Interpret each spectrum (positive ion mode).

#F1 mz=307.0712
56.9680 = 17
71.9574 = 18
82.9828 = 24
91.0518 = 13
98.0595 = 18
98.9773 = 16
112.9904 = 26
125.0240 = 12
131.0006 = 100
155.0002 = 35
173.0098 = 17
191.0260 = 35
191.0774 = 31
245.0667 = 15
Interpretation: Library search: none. No confident formula. Fragments with one fitting formula: 125.0240 C6H5O3+. tR 230 s.

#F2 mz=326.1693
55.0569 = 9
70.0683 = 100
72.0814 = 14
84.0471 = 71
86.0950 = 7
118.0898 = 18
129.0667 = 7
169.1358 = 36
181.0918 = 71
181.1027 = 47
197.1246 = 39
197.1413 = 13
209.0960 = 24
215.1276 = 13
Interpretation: Ion formula probably C15H24N3O5+. A better scan would help confirm this. Some main peaks are unassigned, so the spectrum may be mixed. tR 229 s.

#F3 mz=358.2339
70.0656 = 99 "C4H8N+"
84.0440 = 47 "C4H6NO+"
86.0961 = 73 "C5H12N+"
128.1067 = 22 "C7H14NO+"
129.0737 = 16
132.0954 = 18
166.0958 = 18
181.0948 = 68
197.1277 = 100 "C10H17N2O2+"
209.0899 = 47
215.1374 = 39
287.1365 = 19
294.1304 = 34
341.0934 = 36
Interpretation: Ion formula probably C17H32N3O5+. A better scan would help confirm this. tR 225 s.

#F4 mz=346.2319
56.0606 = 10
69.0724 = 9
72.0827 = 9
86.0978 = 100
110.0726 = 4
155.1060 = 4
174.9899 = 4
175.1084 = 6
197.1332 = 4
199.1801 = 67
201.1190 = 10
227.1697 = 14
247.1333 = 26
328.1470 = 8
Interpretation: Composition C16H32N3O5+; not identified further. A better scan would help confirm this. tR 231 s.

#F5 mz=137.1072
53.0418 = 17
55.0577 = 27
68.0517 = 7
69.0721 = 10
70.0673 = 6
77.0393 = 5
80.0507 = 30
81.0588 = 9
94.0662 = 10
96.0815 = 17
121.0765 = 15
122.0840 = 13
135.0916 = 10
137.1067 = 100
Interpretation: Composition C8H13N2+; not identified further. tR 222 s.

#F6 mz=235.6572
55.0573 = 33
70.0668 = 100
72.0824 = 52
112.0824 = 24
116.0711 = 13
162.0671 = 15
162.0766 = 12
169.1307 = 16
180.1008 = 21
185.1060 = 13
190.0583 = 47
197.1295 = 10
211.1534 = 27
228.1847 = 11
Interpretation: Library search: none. No confident formula. tR 214 s.

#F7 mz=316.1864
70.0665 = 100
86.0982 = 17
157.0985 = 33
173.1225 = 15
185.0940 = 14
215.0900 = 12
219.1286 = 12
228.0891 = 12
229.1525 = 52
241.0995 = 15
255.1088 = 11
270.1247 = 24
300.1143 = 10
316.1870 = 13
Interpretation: Ion formula probably C14H26N3O5+. tR 216 s.

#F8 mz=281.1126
70.0313 = 8
74.0253 = 7
77.0428 = 3
93.0714 = 3
103.0539 = 19 "C8H7+"
107.0529 = 3
120.0802 = 100 "C8H10N+"
130.0653 = 3
131.0478 = 3
151.0308 = 4
166.0883 = 17
172.0778 = 5
218.0809 = 5 "C12H12NO3+ loss of CH5NO2"
235.1091 = 17 "C12H15N2O3+ loss of CH2O2"
Interpretation: [M+H]+ of C13H16N2O5; best candidate, uncertain: beta-aspartyl-phenylalanine, NC(CC(=O)NC(Cc1ccccc1)C(=O)O)C(=O)O. tR 217 s.
Ranked candidates for C13H16N2O5 [M+H]+: beta-aspartyl-phenylalanine, NC(CC(=O)NC(Cc1ccccc1)C(=O)O)C(=O)O (51%) | Asp-Phe, NC(CC(=O)O)C(=O)NC(Cc1ccccc1)C(=O)O (6%) | none of these (43%)

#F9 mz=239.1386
70.0668 = 27
72.0867 = 3
79.0569 = 2
86.0924 = 1
86.0992 = 1
96.0834 = 7
114.0917 = 100 "C6H12NO+"
168.0849 = 1
179.0749 = 3
211.1471 = 1
Interpretation: Likely formula C12H18N2O3 ([M+H]+, ion C12H19N2O3+). A better scan would help confirm this. tR 229 s.

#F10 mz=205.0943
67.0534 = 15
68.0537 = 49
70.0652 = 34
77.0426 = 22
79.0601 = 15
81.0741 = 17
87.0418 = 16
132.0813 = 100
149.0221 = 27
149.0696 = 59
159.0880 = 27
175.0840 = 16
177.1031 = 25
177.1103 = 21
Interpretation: Ion formula probably C9H14N2NaO2+. Another ion of the same compound would help confirm this. tR 219 s.

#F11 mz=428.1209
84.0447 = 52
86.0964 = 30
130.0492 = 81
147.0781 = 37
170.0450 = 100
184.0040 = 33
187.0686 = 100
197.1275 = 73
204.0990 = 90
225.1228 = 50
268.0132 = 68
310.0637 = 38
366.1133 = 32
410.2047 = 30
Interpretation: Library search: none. No confident formula. Fragments with one fitting formula: 86.0964 C5H12N+, 84.0447 C4H6NO+. Commonly read as 86.0964 (leucine or isoleucine immonium), 84.0447 (glutamate or glutamine fragment), though other structures fit. tR 230 s.

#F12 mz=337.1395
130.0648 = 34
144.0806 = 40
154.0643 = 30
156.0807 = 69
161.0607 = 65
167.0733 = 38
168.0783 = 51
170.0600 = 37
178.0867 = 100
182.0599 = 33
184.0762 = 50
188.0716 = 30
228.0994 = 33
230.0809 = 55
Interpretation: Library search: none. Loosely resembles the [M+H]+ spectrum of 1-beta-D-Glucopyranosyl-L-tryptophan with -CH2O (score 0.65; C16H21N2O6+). Candidate ion formulas, none certain: C16H21N2O6+ 0.57. Top candidate: [M+H]+ of C16H20N2O6. Assuming C16H21N2O6+: assigned ions: 230.0809 C13H12NO3+, 188.0716 C11H10NO2+, 184.0762 C12H10NO+, 182.0599 C12H8NO+, 178.0867 C10H12NO2+, 170.0600 C11H8NO+, 161.0607 C10H9O2+, 156.0807 C11H10N+, 144.0806 C10H10N+, 130.0648 C9H8N+. tR 216 s.

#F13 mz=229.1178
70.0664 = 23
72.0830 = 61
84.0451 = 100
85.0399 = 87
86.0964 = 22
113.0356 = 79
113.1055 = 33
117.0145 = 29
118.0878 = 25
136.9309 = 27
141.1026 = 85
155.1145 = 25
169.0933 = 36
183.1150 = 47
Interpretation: [M+H]+ of C10H16N2O4; a weak lead is Pyroglutamylvaline, CC(C)C(NC(=O)C1CCC(=O)N1)C(=O)O or something close to it. tR 221 s.

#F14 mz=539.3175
70.0669 = 11
130.0494 = 5 "C5H8NO3+"
147.0766 = 14 "C5H11N2O3+"
169.1337 = 12 "C9H17N2O+"
197.1264 = 14 "C8H15N5O+•"
209.0858 = 3
210.1066 = 6
227.0986 = 7 "C5H15N4O6+"
244.1302 = 70 "C10H18N3O4+"
322.1616 = 4 "C12H24N3O7+"
343.1811 = 3
343.1936 = 5 "C10H27N6O7+"
440.2366 = 6
539.3159 = 100 "C25H43N6O7+ (precursor)"
Interpretation: [M+H]+ of C25H42N6O7; a weak lead is CC(C)C(N)C(=O)N1CCCC1C(=O)NC(C(=O)N1CCCC1C(=O)NC(CCC(N)=O)C(=O)O)C(C)C or something close to it. tR 222 s.
Ranked candidates for C25H42N6O7 [M+H]+: CC(C)C(N)C(=O)N1CCCC1C(=O)NC(C(=O)N1CCCC1C(=O)NC(CCC(N)=O)C(=O)O)C(C)C (61%) | none of these (39%)

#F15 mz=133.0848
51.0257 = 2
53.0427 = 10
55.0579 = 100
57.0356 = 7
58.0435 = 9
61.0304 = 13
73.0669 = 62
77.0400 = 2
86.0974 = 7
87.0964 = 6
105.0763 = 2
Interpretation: Likely formula C6H12O3 ([M+H]+, ion C6H13O3+). Some main peaks are unassigned, so the spectrum may be mixed. tR 230 s.

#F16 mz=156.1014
53.0400 = 11
56.0524 = 17
56.9649 = 11
69.0340 = 59 "C4H5O+ loss of C4H9NO"
70.0665 = 21
84.0413 = 13
86.0599 = 100 "C4H8NO+ loss of C4H6O"
94.0644 = 11 "C6H8N+ loss of C2H6O2"
95.0732 = 15
96.0811 = 11 "C6H10N+ loss of C2H4O2"
108.0783 = 14
110.0939 = 35
138.0898 = 53
156.0998 = 47
Interpretation: Ion formula probably C8H14NO2+. This spectrum alone may not be enough to confirm it. tR 215 s.

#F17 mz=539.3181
70.0669 = 10
72.0810 = 2
130.0473 = 4
147.0753 = 13
169.1329 = 10 "C9H17N2O+"
197.1286 = 11 "C10H17N2O2+"
227.1039 = 6
244.1288 = 80 "C10H18N3O4+"
278.1808 = 3
296.1958 = 4
327.1671 = 2
343.1953 = 5 "C10H27N6O7+"
440.2458 = 5
539.3168 = 100 "C25H43N6O7+ (precursor)"
Interpretation: [M+H]+ of C25H42N6O7; a weak lead is CC(C)C(N)C(=O)N1CCCC1C(=O)NC(C(=O)N1CCCC1C(=O)NC(CCC(N)=O)C(=O)O)C(C)C or something close to it. Class: Carboxylic acids and derivatives. tR 220 s.
Ranked candidates for C25H42N6O7 [M+H]+: CC(C)C(N)C(=O)N1CCCC1C(=O)NC(C(=O)N1CCCC1C(=O)NC(CCC(N)=O)C(=O)O)C(C)C (63%) | none of these (37%)

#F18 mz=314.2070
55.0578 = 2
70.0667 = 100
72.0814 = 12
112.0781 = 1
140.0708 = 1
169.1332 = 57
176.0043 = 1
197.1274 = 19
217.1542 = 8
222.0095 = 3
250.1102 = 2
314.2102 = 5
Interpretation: Ion formula probably C15H28N3O4+. This spectrum alone may not be enough to confirm it. Some main peaks are unassigned, so the spectrum may be mixed. tR 213 s.

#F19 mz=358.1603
70.0666 = 35
84.0444 = 39 "C4H6NO+"
86.0965 = 61 "C5H12N+"
88.0403 = 16 "C3H6NO2+"
128.1050 = 19
129.0633 = 27
134.0448 = 44 "C4H8NO4+"
167.0753 = 18
181.0971 = 31 "C9H13N2O2+"
197.1294 = 100 "C10H17N2O2+"
209.0907 = 34
215.1357 = 18
340.1536 = 22
341.0825 = 20
Interpretation: Likely formula C15H23N3O7 ([M+H]+, ion C15H24N3O7+). tR 223 s.

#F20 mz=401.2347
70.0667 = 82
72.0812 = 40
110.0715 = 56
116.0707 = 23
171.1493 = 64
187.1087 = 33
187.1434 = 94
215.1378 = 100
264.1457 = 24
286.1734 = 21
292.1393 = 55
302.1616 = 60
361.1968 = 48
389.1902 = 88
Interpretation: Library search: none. No confident formula. Fragments with one fitting formula: 116.0707 C5H10NO2+, 72.0812 C4H10N+. tR 223 s.

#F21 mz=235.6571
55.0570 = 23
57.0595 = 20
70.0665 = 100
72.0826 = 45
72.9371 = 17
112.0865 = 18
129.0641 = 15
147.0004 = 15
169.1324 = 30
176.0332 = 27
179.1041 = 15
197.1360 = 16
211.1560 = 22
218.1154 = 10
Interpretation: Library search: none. No confident formula. tR 218 s.

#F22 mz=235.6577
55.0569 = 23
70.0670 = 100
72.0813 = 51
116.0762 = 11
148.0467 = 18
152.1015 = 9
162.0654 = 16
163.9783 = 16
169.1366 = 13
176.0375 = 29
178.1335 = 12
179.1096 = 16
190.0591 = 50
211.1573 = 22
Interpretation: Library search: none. No confident formula. tR 215 s.

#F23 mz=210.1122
55.0210 = 9
55.0572 = 3
59.0515 = 1
68.0513 = 12
69.0716 = 8
73.0305 = 11
73.0666 = 4
78.0350 = 7 "C5H4N+"
96.0449 = 100 "C5H6NO+"
122.0613 = 1
210.1123 = 40 "C11H16NO3+ (precursor)"
Interpretation: Ion formula probably C11H16NO3+. This spectrum alone may not be enough to confirm it. tR 222 s.

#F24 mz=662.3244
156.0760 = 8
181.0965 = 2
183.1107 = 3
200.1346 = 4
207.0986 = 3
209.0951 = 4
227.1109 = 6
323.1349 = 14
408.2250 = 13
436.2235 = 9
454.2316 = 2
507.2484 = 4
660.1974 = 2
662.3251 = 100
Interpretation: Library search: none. Candidate ion formulas, none certain: C37H48N3O6S+ 0.11. tR 222 s.

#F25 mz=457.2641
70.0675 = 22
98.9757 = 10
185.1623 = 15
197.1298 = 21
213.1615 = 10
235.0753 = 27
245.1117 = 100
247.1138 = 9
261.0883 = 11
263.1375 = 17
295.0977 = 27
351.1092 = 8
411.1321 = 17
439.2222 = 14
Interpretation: Ion formula probably C21H37N4O7+. tR 229 s.

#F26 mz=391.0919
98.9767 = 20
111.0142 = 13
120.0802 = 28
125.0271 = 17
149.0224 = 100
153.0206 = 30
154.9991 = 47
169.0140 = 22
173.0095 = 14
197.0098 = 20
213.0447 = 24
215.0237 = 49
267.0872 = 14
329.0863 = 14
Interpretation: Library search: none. No confident formula. Fragments with one fitting formula: 173.0095 C6H5O6+. tR 232 s.

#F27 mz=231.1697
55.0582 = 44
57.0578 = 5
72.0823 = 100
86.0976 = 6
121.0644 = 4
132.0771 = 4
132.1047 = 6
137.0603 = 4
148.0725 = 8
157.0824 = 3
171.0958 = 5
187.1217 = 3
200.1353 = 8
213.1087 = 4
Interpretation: Ion formula probably C11H23N2O3+. This spectrum alone may not be enough to confirm it. Some main peaks are unassigned, so the spectrum may be mixed. tR 215 s.

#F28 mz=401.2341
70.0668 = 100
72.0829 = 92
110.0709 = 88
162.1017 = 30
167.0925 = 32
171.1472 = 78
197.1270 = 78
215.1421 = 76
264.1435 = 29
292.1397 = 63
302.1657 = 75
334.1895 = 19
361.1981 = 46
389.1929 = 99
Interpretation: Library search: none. No confident formula. Fragments with one fitting formula: 110.0709 C5H8N3+. Commonly read as 110.0709 (histidine immonium), though other structures fit. tR 228 s.

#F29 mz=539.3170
70.0671 = 15
72.0825 = 3
130.0493 = 4 "C5H8NO3+"
147.0752 = 15
169.1321 = 14
197.1270 = 21 "C8H15N5O+•"
198.1237 = 2
227.0982 = 6 "C5H15N4O6+"
244.1273 = 100 "C8H16N6O3+•"
278.1886 = 2
296.1905 = 3
343.1916 = 9 "C21H27O4+"
440.2607 = 3
539.3155 = 98 "C25H43N6O7+ (precursor)"
Interpretation: [M+H]+ of C25H42N6O7; a weak lead is CC(C)C(N)C(=O)N1CCCC1C(=O)NC(C(=O)N1CCCC1C(=O)NC(CCC(N)=O)C(=O)O)C(C)C or something close to it. tR 217 s.
Ranked candidates for C25H42N6O7 [M+H]+: CC(C)C(N)C(=O)N1CCCC1C(=O)NC(C(=O)N1CCCC1C(=O)NC(CCC(N)=O)C(=O)O)C(C)C (63%) | none of these (37%)

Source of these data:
Source given for the study: vinegar
MS platform: Agilent 5977B,  TripleTOF5600
Sample metadata: material: commercial vinegar
Data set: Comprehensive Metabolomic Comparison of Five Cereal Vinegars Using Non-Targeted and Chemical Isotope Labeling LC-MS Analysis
